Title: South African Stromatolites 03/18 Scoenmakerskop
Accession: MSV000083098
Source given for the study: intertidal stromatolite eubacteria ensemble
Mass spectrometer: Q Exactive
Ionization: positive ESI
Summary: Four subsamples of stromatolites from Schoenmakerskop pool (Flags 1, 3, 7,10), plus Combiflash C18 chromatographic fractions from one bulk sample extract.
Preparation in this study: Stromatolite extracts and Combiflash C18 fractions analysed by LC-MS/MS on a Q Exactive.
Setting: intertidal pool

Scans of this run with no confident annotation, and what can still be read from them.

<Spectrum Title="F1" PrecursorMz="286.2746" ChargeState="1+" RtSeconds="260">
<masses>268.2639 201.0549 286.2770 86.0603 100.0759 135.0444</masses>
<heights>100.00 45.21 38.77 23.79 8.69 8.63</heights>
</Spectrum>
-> Likely formula C17H35NO2 ([M+H]+, ion C17H36NO2+). Confidence 0.86.
Peak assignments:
86.0603 C4H8NO+
100.0759 C5H10NO+
268.2639 C17H34NO+ (loss of H2O)
286.2770 C17H36NO2+ (precursor)

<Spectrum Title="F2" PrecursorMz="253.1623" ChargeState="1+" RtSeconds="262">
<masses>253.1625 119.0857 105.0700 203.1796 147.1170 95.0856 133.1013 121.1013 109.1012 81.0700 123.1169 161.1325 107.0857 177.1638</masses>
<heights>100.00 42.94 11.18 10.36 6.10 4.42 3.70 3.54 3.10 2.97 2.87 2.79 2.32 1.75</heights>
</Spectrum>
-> Best ion formula, uncertain: C15H25OS+. Confidence 0.85.
Peak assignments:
81.0700 C6H9+
95.0856 C7H11+
105.0700 C8H9+
107.0857 C8H11+
109.1012 C8H13+
119.0857 C9H11+
121.1013 C9H13+
123.1169 C9H15+
133.1013 C10H13+
147.1170 C11H15+
161.1325 C12H17+ (loss of C3H8OS)
177.1638 C13H21+ (loss of C2H4OS)
203.1796 C15H23+ (loss of H2OS)
253.1625 C15H25OS+ (precursor)

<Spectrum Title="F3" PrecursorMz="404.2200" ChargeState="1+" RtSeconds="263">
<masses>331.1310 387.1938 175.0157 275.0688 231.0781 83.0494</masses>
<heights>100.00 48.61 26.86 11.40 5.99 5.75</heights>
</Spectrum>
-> Reads as metal adduct ion. Confidence 0.57.

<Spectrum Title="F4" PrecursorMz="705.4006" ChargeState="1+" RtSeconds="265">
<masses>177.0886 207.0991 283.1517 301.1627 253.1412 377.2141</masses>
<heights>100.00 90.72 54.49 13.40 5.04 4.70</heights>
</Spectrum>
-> Candidate ion formulas, none certain: C40H58NaO9+ (100% of fragment height).

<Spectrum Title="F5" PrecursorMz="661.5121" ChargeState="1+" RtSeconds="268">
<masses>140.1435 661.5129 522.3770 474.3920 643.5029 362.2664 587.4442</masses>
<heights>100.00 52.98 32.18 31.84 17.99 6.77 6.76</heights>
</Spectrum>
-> Losses from the precursor: H2O to 643.5029. Small ions: 140.1435 C9H18N+. Candidate ion formulas, none certain: C37H70N2NaO6+ (79% of fragment height).

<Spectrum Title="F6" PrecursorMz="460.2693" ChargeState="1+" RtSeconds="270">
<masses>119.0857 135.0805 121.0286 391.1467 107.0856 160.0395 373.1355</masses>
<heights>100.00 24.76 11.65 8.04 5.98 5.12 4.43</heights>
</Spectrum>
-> Candidate ion formulas, none certain: C26H38NO6+ (80% of fragment height). If C26H38NO6+: fragments: 160.0395 C9H6NO2+, 135.0805 C9H11O+, 121.0286 C7H5O2+, 119.0857 C9H11+, 107.0856 C8H11+. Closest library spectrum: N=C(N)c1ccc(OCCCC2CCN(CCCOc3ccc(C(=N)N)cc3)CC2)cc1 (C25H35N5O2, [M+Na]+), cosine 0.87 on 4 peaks; too weak to name it.

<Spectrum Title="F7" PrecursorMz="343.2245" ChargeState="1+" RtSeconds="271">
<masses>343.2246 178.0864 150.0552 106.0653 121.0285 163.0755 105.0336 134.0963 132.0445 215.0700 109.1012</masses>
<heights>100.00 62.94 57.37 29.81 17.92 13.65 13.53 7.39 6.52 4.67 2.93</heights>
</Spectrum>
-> Best ion formula, uncertain: C20H32NaO3+. This scan alone may not settle the call. Much of the strong signal is not assigned to this ion.

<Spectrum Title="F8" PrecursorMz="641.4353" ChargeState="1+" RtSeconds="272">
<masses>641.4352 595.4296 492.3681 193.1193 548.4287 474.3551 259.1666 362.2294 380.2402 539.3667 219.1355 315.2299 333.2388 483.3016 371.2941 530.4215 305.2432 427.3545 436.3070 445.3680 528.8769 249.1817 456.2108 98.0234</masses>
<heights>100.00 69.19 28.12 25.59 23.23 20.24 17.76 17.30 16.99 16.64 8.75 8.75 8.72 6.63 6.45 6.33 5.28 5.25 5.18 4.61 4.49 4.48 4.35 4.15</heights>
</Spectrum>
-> Losses from the precursor: CH2O2 to 595.4296. Small ions: 98.0234 C4H4NO2+.

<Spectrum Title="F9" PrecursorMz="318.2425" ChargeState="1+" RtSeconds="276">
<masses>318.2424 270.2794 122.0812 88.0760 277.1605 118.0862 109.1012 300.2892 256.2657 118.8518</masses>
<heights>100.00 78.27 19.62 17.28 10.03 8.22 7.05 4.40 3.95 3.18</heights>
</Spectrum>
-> Best ion formula, uncertain: C20H32NO2+. This scan alone may not settle the call.

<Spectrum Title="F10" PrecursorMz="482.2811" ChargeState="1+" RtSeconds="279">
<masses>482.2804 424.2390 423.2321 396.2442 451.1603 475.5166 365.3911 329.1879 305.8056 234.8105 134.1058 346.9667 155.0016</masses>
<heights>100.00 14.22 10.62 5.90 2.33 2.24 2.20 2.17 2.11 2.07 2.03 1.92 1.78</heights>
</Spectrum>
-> Candidate ion formulas, none certain: C31H36N3O2+ (55% of fragment height).

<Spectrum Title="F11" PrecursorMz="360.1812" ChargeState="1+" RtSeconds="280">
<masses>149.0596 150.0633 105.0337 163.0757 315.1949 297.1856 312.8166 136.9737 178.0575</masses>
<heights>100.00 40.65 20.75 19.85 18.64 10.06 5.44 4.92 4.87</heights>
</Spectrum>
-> Best ion formula, uncertain: C20H26NO5+. Confidence 0.53.
Peak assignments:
105.0337 C7H5O+
149.0596 C9H9O2+
163.0757 C10H11O2+

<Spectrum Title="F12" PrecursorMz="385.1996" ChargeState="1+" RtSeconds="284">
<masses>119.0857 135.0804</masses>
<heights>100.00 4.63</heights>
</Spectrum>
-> Small ions: 119.0857 C9H11+. Candidate ion formulas, none certain: C16H34O8P+ (100% of fragment height).

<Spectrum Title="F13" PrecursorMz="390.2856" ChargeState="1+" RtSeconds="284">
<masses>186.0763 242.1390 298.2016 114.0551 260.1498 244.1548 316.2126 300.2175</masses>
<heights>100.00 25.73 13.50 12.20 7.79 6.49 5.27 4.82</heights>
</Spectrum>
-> Candidate ion formulas, none certain: C20H40NO6+ (82% of fragment height). The first would be C20H39NO6 as [M+H]+. If C20H40NO6+: fragment formulas: 316.2126 C16H30NO5+, 300.2175 C16H30NO4+, 260.1498 C12H22NO5+, 244.1548 C12H22NO4+, 186.0763 C8H12NO4+, 114.0551 C5H8NO2+.

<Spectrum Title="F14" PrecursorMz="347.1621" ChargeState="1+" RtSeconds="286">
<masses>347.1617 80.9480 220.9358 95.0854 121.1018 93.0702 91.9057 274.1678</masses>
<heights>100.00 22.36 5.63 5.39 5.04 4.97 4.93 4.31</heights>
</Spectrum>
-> Small ions: 121.1018 C9H13+, 95.0854 C7H11+, 93.0702 C7H9+.

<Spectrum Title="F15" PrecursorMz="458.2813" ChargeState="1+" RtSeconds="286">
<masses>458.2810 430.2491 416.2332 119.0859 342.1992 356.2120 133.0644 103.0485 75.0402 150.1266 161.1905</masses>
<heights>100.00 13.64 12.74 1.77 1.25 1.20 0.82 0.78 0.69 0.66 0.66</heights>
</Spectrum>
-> Best ion formula, uncertain: C29H36N3O2+. Confidence 0.51.
Peak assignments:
119.0859 C9H11+
133.0644 C9H9O+
356.2120 C24H26N3+
416.2332 C26H30N3O2+ (loss of C3H6)
430.2491 C27H32N3O2+ (loss of C2H4)
458.2810 C29H36N3O2+ (precursor)

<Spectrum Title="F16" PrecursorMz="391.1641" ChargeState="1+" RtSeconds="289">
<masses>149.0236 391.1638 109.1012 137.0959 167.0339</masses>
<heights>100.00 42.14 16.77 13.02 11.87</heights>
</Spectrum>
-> Small ions: 137.0959 C9H13O+, 109.1012 C8H13+.
